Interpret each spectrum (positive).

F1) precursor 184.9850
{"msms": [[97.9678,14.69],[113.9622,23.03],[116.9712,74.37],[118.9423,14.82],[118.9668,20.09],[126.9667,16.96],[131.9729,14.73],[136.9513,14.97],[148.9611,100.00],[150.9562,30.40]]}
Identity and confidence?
Reads as inorganic or metal-containing ion. Retention 734 s.

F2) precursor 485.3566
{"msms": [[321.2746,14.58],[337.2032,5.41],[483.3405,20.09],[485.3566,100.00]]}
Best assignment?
Ion formula probably C29H50NaO4+. Retention 485 s.

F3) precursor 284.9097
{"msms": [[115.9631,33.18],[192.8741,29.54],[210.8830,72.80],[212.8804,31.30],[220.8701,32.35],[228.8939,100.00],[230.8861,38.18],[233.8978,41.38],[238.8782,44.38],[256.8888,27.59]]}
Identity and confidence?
Reads as inorganic or metal-containing ion. Retention 648 s.

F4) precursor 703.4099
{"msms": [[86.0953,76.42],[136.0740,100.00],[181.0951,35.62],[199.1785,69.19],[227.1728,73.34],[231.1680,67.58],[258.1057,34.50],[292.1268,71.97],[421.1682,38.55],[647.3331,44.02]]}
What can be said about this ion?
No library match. No formula scored well. By mass alone: 86.0953 C5H12N+. Retention 278 s.

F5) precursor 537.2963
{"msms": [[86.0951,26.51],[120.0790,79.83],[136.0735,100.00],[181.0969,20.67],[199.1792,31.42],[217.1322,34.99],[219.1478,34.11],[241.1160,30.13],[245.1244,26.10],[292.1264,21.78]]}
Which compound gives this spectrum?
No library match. No formula scored well. By mass alone: 86.0951 C5H12N+. Retention 279 s.

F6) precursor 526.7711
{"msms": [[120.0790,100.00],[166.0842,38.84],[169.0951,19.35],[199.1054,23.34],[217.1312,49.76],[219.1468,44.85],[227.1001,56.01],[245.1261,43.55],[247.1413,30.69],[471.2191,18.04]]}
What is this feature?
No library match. No formula scored well. Retention 265 s.

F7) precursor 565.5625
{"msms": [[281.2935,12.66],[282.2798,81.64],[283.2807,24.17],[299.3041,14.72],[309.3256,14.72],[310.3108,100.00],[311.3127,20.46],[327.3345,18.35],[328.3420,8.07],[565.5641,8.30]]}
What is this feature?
Ion formula probably C36H73N2O2+. The call may need more than this one scan. Retention 571 s.

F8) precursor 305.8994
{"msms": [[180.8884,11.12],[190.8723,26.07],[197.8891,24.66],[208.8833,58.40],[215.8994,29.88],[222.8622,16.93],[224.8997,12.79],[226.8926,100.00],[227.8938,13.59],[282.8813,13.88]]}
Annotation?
Reads as inorganic or metal-containing ion. Retention 738 s.

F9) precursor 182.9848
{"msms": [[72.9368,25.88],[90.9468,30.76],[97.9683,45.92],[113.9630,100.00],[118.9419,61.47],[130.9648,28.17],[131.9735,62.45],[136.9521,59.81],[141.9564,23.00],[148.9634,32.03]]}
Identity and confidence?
Reads as inorganic or metal-containing ion. Retention 741 s.

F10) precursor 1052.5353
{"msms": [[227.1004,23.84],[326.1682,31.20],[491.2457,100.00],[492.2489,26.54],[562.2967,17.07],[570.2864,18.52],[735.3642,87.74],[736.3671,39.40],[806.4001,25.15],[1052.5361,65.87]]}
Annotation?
Tentatively CC(NC(=O)C(NC(=O)C(N)Cc1ccccc1)C(C)C)C(=O)N1CCCC1C(=O)NC(Cc1ccccc1)C(=O)N1CCCC1C(=O)NC(CCC(=O)O)C(=O)NC(C(=O)NC(Cc1ccccc1)C(=O)O)C(C)C or a related isomer (C55H73N9O12, [M+H]+). Class: Carboxylic acids and derivatives. Retention 267 s.
Possible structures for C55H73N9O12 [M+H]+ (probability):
CC(NC(=O)C(NC(=O)C(N)Cc1ccccc1)C(C)C)C(=O)N1CCCC1C(=O)NC(Cc1ccccc1)C(=O)N1CCCC1C(=O)NC(CCC(=O)O)C(=O)NC(C(=O)NC(Cc1ccccc1)C(=O)O)C(C)C (0.67)
none of these (0.33)
Annotated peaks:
227.1004: C10H15N2O4+
1052.5361: C55H74N9O12+ precursor

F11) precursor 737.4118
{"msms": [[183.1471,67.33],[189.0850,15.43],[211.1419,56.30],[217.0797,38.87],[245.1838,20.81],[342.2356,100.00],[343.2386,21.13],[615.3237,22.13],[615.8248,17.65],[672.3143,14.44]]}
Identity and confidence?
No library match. No formula scored well. Retention 268 s.

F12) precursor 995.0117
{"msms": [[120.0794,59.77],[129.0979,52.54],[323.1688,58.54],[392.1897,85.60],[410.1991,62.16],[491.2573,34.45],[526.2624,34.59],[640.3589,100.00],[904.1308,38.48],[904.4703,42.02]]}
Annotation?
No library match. No formula scored well. Retention 310 s.

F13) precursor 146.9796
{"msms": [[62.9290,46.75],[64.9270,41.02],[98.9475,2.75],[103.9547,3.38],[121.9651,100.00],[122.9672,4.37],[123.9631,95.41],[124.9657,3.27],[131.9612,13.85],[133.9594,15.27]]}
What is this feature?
Reads as inorganic or metal-containing ion. Retention 727 s.

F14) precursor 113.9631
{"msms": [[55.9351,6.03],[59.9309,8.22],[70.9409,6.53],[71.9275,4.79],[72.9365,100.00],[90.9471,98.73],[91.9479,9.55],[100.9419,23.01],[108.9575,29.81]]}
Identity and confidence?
Reads as inorganic or metal-containing ion. Retention 737 s.

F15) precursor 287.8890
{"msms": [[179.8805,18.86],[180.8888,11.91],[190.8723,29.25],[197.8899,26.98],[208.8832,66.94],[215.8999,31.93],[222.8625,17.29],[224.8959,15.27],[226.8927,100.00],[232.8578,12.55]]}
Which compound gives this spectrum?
Reads as inorganic or metal-containing ion. Retention 742 s.

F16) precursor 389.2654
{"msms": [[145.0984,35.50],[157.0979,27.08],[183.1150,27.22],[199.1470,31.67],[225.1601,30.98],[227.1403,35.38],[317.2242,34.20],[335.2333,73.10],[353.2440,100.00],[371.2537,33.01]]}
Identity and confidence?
Tentatively 7-Ketodeoxycholic acid, CC(CCC(=O)O)C1CCC2C3C(=O)CC4CC(O)CCC4(C)C3CC(O)C12C or a related isomer (C24H38O5, [M+H-H2O]+). Class: Steroids and steroid derivatives. Retention 295 s.
Possible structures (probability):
7-Ketodeoxycholic acid, CC(CCC(=O)O)C1CCC2C3C(=O)CC4CC(O)CCC4(C)C3CC(O)C12C as [M+H-H2O]+ (0.15)
CC(CCC(=O)O)C1CCC2C3=CCC4CC(O)CCC4(C)C3=CC(O)C21C as [M+H]+ (0.04)
none of these (0.81)
Annotated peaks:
183.1150: C14H15+
199.1470: C15H19+
227.1403: C16H19O+
317.2242: C24H29+
335.2333: C24H31O+
353.2440: C24H33O2+
371.2537: C24H35O3+

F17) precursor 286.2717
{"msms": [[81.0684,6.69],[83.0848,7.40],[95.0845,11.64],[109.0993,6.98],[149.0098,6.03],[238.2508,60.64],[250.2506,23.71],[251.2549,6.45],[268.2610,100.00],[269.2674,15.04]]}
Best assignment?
Likely formula C17H35NO2 ([M+H]+, ion C17H36NO2+). Class: Organooxygen compounds. Retention 354 s.
Annotated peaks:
81.0684: C6H9+
83.0848: C6H11+
95.0845: C7H11+
109.0993: C8H13+
238.2508: C16H32N+
250.2506: C17H32N+
268.2610: C17H34NO+

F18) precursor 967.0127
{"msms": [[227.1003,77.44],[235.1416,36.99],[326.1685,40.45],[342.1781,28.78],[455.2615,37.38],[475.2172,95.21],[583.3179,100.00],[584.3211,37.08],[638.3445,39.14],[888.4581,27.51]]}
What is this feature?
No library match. No formula scored well. Retention 282 s.

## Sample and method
Species: Mus musculus
Instrument: impact
Preparation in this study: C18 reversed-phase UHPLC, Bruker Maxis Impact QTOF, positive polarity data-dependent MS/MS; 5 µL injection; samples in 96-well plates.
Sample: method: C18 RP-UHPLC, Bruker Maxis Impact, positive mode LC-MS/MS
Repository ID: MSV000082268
